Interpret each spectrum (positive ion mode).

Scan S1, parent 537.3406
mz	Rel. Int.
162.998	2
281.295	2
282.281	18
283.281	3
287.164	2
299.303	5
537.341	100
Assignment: Tentative composition C30H49O8+. This scan alone may not settle the call. RT 11.8 min.

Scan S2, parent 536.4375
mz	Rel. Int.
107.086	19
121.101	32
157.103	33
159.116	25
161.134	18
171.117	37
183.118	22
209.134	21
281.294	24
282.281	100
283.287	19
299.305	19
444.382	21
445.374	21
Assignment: Mass differences fit C3H9NO2 to 445.374. By mass alone: 171.117 C13H15+, 161.134 C12H17+, 121.101 C9H13+, 107.086 C8H11+. RT 11.9 min.

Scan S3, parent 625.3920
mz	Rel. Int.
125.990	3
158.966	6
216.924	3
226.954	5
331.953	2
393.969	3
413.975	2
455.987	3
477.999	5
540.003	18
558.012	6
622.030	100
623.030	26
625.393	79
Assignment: The ion is C32H58NaO10+. Another ion of the same compound would help confirm this. Some main peaks are unassigned, so the spectrum may be mixed. RT 12.0 min.

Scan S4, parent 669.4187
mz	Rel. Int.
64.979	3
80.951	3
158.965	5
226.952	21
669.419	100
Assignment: The ion is C34H62NaO11+. Another ion of the same compound would help confirm this. RT 12.0 min.

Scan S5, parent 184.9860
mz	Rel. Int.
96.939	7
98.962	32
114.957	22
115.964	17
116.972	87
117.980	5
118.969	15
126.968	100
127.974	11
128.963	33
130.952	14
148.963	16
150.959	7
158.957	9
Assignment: Likely inorganic or metal-containing ion. RT 12.2 min.

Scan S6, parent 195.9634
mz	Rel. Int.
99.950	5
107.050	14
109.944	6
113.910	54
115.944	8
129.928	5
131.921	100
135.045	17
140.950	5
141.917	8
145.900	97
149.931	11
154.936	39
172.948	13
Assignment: Likely inorganic or metal-containing ion. RT 12.3 min.

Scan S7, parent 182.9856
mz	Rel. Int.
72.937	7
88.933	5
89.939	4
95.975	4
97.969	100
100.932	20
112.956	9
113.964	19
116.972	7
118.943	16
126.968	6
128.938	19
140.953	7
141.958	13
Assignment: Likely inorganic or metal-containing ion. RT 12.4 min.

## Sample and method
Organism or sample type: Homo sapiens
Mass spectrometer: maXis
Preparation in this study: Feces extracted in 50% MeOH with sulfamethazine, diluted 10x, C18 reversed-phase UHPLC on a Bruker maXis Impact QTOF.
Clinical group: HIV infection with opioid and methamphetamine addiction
Method: C18 RP-UHPLC, Bruker maXis Impact
Treatment: with buffer
Material: feces
Extract: 50% methanol
Study: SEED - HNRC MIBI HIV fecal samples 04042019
